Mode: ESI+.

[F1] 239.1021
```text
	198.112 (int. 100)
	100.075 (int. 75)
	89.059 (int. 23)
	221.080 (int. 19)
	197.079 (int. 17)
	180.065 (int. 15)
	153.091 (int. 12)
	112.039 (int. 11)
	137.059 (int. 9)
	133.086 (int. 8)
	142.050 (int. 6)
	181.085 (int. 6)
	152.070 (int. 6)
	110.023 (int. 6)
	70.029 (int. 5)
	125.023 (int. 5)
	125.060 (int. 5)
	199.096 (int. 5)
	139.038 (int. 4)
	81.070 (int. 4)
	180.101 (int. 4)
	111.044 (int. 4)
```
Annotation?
The ion is C11H15N2O4+. Another ion of the same compound would help confirm this. Retention time: 0.8 min.

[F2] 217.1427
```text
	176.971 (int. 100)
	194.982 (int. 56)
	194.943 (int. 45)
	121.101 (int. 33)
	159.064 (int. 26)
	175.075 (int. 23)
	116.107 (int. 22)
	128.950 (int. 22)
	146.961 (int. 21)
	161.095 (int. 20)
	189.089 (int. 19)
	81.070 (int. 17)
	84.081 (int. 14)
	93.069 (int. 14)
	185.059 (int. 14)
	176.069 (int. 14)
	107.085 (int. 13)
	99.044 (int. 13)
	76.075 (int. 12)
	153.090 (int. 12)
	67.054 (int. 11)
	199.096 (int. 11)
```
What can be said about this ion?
Small ions: 99.044 C5H7O2+, 84.081 C5H10N+, 81.070 C6H9+, 67.054 C5H7+. Retention time: 1.2 min.

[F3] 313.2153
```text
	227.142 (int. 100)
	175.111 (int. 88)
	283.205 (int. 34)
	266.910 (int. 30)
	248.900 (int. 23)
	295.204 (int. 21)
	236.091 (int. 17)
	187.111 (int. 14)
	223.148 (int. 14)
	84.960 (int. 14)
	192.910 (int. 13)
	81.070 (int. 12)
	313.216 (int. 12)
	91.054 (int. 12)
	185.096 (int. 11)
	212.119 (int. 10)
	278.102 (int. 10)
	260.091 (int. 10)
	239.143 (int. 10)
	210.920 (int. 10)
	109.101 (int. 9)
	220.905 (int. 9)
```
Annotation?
Ion formula probably C21H29O2+. Retention time: 1.4 min.
Peaks: 81.070 = C6H9+; 91.054 = C7H7+; 109.101 = C8H13+; 175.111 = C12H15O+; 185.096 = C13H13O+; 187.111 = C13H15O+; 212.119 = C15H16O+•; 223.148 = C17H19+ (C4H10O2 lost); 227.142 = C16H19O+ (C5H10O lost); 239.143 = C17H19O+ (C4H10O lost); 283.205 = C20H27O+ (CH2O lost); 313.216 = C21H29O2+ (precursor)

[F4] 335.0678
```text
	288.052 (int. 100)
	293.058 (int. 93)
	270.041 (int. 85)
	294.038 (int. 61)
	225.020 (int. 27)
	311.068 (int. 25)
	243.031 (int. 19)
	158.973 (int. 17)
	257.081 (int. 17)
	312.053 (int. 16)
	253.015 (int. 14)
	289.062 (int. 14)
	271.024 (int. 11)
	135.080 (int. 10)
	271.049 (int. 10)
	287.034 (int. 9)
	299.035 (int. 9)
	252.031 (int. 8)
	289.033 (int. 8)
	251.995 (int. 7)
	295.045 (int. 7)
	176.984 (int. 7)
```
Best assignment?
Precursor loses C2H2O to 293.058, CH2O2 to 289.062. Retention time: 1.4 min.

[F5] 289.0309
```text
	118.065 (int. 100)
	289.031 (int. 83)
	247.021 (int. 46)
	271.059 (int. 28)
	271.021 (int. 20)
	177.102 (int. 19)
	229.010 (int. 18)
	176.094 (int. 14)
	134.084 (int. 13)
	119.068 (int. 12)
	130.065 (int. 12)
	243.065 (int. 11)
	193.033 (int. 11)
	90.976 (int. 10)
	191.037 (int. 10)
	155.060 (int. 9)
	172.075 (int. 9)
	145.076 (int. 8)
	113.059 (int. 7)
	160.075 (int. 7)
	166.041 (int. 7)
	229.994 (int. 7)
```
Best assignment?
Precursor loses H2O to 271.021, C2H2O to 247.021, C2H4O2 to 229.010. Tentative formulas, best first: C10H13N2O4S2+, score 0.13. Retention time: 1.6 min.

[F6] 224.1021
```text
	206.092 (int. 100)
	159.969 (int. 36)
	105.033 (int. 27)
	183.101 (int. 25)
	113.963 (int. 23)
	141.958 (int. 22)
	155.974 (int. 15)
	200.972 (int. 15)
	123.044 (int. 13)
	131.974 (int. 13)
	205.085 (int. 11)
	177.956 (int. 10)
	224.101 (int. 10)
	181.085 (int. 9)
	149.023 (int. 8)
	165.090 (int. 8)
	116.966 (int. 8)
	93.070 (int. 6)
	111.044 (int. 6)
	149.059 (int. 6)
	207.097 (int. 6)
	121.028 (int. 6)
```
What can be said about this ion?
Ion C10H14N3O3+, likely [M+H]+ of C10H13N3O3; structure open. Retention time: 1.6 min.
Peaks: 93.070 = C7H9+; 105.033 = C7H5O+; 111.044 = C6H7O2+; 121.028 = C7H5O2+; 123.044 = C7H7O2+; 149.023 = C8H5O3+ (C2H9N3 lost); 149.059 = C9H9O2+ (CH5N3O lost); 205.085 = C10H11N3O2+•; 206.092 = C10H12N3O2+ (H2O lost); 224.101 = C10H14N3O3+ (precursor)

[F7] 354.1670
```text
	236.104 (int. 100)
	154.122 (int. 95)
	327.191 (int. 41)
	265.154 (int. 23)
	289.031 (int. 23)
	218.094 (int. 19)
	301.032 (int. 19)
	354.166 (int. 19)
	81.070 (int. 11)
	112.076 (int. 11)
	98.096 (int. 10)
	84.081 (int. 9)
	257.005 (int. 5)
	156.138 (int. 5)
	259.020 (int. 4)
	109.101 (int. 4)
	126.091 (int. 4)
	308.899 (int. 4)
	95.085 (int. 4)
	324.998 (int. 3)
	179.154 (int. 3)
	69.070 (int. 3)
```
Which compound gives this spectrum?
Ion C16H29KNO5+, likely [M+K]+ of C16H29NO5; structure open. Another ion of the same compound would help confirm this. Retention time: 2.1 min.
Peaks: 81.070 = C6H9+; 84.081 = C5H10N+; 98.096 = C6H12N+; 109.101 = C8H13+; 112.076 = C6H10NO+; 154.122 = C9H16NO+; 156.138 = C9H18NO+; 218.094 = C11H17KNO+; 236.104 = C11H19KNO2+; 354.166 = C16H29KNO5+ (precursor)

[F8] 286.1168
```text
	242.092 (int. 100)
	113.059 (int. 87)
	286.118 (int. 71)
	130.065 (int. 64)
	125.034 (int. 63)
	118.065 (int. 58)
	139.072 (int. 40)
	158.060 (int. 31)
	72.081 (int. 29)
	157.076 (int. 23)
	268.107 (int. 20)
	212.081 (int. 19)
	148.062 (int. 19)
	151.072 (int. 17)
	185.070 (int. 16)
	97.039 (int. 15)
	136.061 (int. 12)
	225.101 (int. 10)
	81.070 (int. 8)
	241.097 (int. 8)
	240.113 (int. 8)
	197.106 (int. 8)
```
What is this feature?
Ion C15H16N3O3+, likely [M+H]+ of C15H15N3O3; structure open. Retention time: 2.2 min.
Chance of each structure: CC(O)C1NC(=O)C(=Cc2c[nH]c3ccccc23)NC1=O as [M+H]+ (in silico) (11%); CC(O)C1NC(=O)C2CC3(O)c4ccccc4NC3N2C1=O as [M+H-H2O]+ (5%); 3-(3-hydroxypropylamino)-4-(1H-indol-3-yl)pyrrole-2,5-dione, O=C1NC(=O)C(c2c[nH]c3ccccc23)=C1NCCCO as [M+H]+ (4%); other (80%)
Peaks: 72.081 = C4H10N+; 81.070 = C6H9+; 97.039 = C4H5N2O+; 113.059 = C6H9O2+; 118.065 = C8H8N+; 125.034 = C5H5N2O2+; 130.065 = C9H8N+; 157.076 = C10H9N2+; 158.060 = C10H8NO+; 185.070 = C11H9N2O+; 197.106 = C13H13N2+ (C2H3NO3 lost); 212.081 = C12H10N3O+ (C3H6O2 lost); 225.101 = C14H13N2O+ (CH3NO2 lost); 240.113 = C14H14N3O+ (CH2O2 lost); 241.097 = C14H13N2O2+ (CH3NO lost); 242.092 = C13H12N3O2+ (C2H4O lost); 268.107 = C15H14N3O2+ (H2O lost); 286.118 = C15H16N3O3+ (precursor)

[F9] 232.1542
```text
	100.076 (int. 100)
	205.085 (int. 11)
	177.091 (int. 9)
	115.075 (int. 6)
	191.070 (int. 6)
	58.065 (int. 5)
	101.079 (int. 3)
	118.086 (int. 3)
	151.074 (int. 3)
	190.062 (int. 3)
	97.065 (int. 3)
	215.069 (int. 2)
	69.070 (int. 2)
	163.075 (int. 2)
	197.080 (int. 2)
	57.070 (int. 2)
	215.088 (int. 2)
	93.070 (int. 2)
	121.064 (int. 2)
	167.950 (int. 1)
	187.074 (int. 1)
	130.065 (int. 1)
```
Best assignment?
Ion formula probably C11H22NO4+. Retention time: 2.2 min.
Peaks: 58.065 = C3H8N+; 100.076 = C5H10NO+; 115.075 = C6H11O2+

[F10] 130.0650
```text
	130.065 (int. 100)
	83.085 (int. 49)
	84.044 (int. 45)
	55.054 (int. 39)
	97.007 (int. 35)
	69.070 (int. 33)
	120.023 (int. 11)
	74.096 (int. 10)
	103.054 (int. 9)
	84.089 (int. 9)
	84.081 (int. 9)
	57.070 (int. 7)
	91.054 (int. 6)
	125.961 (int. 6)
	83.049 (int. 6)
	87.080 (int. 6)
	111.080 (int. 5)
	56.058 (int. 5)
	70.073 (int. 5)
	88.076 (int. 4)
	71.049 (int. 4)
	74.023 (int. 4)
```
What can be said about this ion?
The ion is C9H8N+. May be an in-source fragment. Retention time: 2.4 min.

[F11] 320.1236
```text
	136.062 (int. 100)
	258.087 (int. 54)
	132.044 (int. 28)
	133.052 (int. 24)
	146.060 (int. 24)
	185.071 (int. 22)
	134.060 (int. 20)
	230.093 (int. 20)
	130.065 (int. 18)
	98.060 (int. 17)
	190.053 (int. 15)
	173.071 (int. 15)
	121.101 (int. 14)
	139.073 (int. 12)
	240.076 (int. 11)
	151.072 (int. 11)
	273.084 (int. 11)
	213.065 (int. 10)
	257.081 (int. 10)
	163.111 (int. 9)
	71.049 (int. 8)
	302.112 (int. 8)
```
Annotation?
Ion C15H18N3O5+, likely [M+H]+ of C15H17N3O5; structure open. Retention time: 2.5 min.
Peaks: 71.049 = C4H7O+; 98.060 = C5H8NO+; 130.065 = C9H8N+; 132.044 = C8H6NO+; 133.052 = C8H7NO+•; 134.060 = C8H8NO+; 146.060 = C9H8NO+; 163.111 = C11H15O+; 173.071 = C10H9N2O+; 185.071 = C11H9N2O+; 213.065 = C12H9N2O2+; 230.093 = C14H14O3+•; 240.076 = C13H10N3O2+ (C2H8O3 lost); 258.087 = C13H12N3O3+ (C2H6O2 lost); 302.112 = C15H16N3O4+ (H2O lost)

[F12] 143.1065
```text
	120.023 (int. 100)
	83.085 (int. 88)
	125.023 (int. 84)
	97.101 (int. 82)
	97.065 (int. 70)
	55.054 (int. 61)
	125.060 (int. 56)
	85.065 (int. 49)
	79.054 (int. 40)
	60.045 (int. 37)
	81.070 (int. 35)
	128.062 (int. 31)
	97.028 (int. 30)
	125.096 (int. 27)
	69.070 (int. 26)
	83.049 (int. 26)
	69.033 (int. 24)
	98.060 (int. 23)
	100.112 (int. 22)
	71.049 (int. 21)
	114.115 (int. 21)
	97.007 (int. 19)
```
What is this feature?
Ion C8H15O2+, likely [M+H]+ of C8H14O2; structure open. Retention time: 2.9 min.
Peaks: 55.054 = C4H7+ (C4H8O2 lost); 69.033 = C4H5O+ (C4H10O lost); 69.070 = C5H9+ (C3H6O2 lost); 71.049 = C4H7O+ (C4H8O lost); 79.054 = C6H7+ (C2H8O2 lost); 81.070 = C6H9+ (C2H6O2 lost); 83.049 = C5H7O+ (C3H8O lost); 83.085 = C6H11+ (C2H4O2 lost); 85.065 = C5H9O+ (C3H6O lost); 97.065 = C6H9O+ (C2H6O lost); 97.101 = C7H13+ (CH2O2 lost); 125.096 = C8H13O+ (H2O lost)

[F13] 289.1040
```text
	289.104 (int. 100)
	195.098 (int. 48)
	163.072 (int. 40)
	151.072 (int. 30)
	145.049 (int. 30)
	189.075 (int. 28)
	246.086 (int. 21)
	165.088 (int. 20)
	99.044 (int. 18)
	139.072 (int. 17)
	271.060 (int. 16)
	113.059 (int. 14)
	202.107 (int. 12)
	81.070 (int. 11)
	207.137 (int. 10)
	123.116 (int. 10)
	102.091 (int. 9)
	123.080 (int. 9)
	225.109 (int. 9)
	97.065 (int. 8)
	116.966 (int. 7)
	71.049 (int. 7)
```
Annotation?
Ion C14H18NaO5+, likely [M+Na]+ of C14H18O5; structure open. Retention time: 3.0 min.
Peaks: 71.049 = C4H7O+; 81.070 = C6H9+; 97.065 = C6H9O+; 99.044 = C5H7O2+; 113.059 = C6H9O2+; 123.080 = C8H11O+; 139.072 = C6H12NaO2+; 145.049 = C6H9O4+; 151.072 = C7H12NaO2+; 163.072 = C8H12NaO2+; 165.088 = C8H14NaO2+; 189.075 = C8H13O5+; 246.086 = C12H15NaO4+•; 289.104 = C14H18NaO5+ (precursor)

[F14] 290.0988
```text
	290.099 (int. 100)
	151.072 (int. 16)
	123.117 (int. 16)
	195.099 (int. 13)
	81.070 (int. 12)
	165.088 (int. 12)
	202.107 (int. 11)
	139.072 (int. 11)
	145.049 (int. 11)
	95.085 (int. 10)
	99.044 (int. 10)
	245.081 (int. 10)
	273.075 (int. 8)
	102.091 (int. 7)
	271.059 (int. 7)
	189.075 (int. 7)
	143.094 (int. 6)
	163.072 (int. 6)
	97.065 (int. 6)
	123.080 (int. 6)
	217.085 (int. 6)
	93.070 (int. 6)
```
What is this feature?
Ion C13H17NNaO5+, likely [M+Na]+ of C13H17NO5; structure open. Retention time: 3.0 min.
Peaks: 81.070 = C6H9+; 93.070 = C7H9+; 95.085 = C7H11+; 97.065 = C6H9O+; 99.044 = C5H7O2+; 102.091 = C5H12NO+; 123.080 = C8H11O+; 139.072 = C6H12NaO2+; 145.049 = C6H9O4+; 151.072 = C7H12NaO2+; 163.072 = C8H12NaO2+; 165.088 = C8H14NaO2+; 189.075 = C8H13O5+; 202.107 = C9H16NO4+ (C4HNaO lost); 217.085 = C13H13O3+ (H4NNaO2 lost); 290.099 = C13H17NNaO5+ (precursor)

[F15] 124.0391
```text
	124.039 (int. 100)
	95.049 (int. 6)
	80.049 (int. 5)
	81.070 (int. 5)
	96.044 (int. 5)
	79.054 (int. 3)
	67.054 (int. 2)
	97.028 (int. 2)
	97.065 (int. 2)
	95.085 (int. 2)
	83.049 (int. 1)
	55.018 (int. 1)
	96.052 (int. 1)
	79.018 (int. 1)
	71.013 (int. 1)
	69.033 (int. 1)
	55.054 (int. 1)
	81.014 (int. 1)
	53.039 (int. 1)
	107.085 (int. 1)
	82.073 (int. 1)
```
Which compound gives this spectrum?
The ion is C6H6NO2+. This scan alone may not settle the call. Retention time: 3.1 min.

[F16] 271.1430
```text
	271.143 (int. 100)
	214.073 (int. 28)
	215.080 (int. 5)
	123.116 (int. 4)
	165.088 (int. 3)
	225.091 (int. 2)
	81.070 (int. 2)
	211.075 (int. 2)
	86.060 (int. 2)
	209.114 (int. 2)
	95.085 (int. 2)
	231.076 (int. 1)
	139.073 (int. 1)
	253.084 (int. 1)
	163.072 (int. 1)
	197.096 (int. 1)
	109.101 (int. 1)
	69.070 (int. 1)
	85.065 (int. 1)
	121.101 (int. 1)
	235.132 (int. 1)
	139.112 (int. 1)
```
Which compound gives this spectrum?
[M+H]+ of C16H18N2O2, probably Quinolactacin A, CCC(C)C1N=C(O)c2c1n(C)c1ccccc1c2=O. Likely class: Quinolines and derivatives. Retention time: 3.5 min.
Chance of each structure for C16H18N2O2 [M+H]+: Quinolactacin A, CCC(C)C1N=C(O)c2c1n(C)c1ccccc1c2=O (79%); Quinocitrinine B, CCC(C)C1NC(=O)c2cc3ccc(=O)cc-3n(C)c21 (8%); other (13%)
Peaks: 81.070 = C6H9+; 86.060 = C4H8NO+; 95.085 = C7H11+; 197.096 = C14H13O+ (C2H6N2O lost); 211.075 = C14H11O2+ (C2H8N2 lost); 214.073 = C12H10N2O2+•; 215.080 = C12H11N2O2+ (C4H8 lost); 225.091 = C15H13O2+ (CH6N2 lost); 271.143 = C16H19N2O2+ (precursor)

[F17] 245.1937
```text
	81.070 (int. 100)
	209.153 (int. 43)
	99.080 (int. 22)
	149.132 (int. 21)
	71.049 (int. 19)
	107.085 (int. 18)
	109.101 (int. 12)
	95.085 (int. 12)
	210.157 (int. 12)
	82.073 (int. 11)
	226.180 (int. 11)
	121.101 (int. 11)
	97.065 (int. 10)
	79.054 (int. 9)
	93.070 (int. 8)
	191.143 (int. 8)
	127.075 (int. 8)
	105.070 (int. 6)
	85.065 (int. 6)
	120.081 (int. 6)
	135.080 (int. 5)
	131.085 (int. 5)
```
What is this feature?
Ion formula probably C13H26NO3+. What was isolated is the M+1 isotope of that ion. Retention time: 3.7 min.

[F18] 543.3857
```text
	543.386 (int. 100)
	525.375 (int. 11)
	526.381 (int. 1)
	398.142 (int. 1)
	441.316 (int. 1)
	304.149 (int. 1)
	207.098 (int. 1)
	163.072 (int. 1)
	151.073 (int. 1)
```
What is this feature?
Ion formula probably C28H56NaO8+. Retention time: 3.7 min.
Peaks: 151.073 = C7H12NaO2+; 441.316 = C23H46NaO6+; 525.375 = C28H54NaO7+ (H2O lost); 543.386 = C28H56NaO8+ (precursor)

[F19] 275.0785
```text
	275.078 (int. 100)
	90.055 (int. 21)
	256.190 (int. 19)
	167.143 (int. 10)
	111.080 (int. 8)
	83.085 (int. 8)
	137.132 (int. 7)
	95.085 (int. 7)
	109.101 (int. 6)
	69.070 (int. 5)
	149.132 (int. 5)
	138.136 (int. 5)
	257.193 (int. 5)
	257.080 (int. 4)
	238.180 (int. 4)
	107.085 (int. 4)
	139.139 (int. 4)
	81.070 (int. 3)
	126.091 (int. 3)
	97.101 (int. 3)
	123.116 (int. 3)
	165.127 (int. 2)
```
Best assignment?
Small ions: 126.091 C7H12NO+, 111.080 C7H11O+, 109.101 C8H13+, 107.085 C8H11+, 97.101 C7H13+, 95.085 C7H11+, 90.055 C3H8NO2+, 83.085 C6H11+, 81.070 C6H9+, 69.070 C5H9+. Retention time: 3.8 min.

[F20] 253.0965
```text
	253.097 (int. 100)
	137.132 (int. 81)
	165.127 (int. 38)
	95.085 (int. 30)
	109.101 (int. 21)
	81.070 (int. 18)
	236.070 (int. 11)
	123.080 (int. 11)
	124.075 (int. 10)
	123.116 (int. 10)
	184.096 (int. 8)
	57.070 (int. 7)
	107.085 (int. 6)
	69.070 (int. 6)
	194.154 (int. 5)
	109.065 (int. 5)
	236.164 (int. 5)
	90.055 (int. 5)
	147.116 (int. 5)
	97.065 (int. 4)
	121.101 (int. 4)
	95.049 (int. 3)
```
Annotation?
Precursor loses NH3 to 236.070. Small ions: 165.127 C11H17O+, 147.116 C11H15+, 123.080 C8H11O+, 109.065 C7H9O+, 97.065 C6H9O+, 95.085 C7H11+, 90.055 C3H8NO2+, 81.070 C6H9+, 69.070 C5H9+, 57.070 C4H9+. Retention time: 3.8 min.

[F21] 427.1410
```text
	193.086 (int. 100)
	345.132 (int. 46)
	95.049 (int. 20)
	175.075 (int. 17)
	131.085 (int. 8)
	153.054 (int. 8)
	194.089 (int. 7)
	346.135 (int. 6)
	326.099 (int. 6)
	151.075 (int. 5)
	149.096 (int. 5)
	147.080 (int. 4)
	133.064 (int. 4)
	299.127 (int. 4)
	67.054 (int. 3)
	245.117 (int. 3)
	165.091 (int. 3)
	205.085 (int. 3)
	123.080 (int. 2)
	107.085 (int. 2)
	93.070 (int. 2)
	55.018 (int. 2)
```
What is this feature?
Ion formula probably C20H27O8S+. Another ion of the same compound would help confirm this. Retention time: 3.8 min.
Peaks: 95.049 = C6H7O+; 131.085 = C10H11+; 133.064 = C9H9O+; 147.080 = C10H11O+; 149.096 = C10H13O+; 151.075 = C9H11O2+; 153.054 = C8H9O3+; 175.075 = C11H11O2+; 193.086 = C11H13O3+; 299.127 = C18H19O4+; 345.132 = C19H21O6+ (CH6O2S lost)

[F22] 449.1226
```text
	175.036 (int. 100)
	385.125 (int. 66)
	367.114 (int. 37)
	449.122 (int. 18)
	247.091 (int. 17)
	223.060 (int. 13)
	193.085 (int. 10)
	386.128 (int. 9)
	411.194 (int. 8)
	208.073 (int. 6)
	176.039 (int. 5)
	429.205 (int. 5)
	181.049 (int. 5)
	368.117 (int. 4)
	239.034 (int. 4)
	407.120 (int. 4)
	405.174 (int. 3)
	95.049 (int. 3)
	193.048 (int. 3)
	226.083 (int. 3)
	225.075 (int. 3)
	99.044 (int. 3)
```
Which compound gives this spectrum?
Unknown. Retention time: 3.9 min.

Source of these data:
Organism: Alternaria
Mass spectrometer: Q Exactive
Sample: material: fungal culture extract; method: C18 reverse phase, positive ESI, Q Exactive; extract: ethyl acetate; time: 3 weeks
Dataset: Chemical and Genetic Fungal Diversity
Accession: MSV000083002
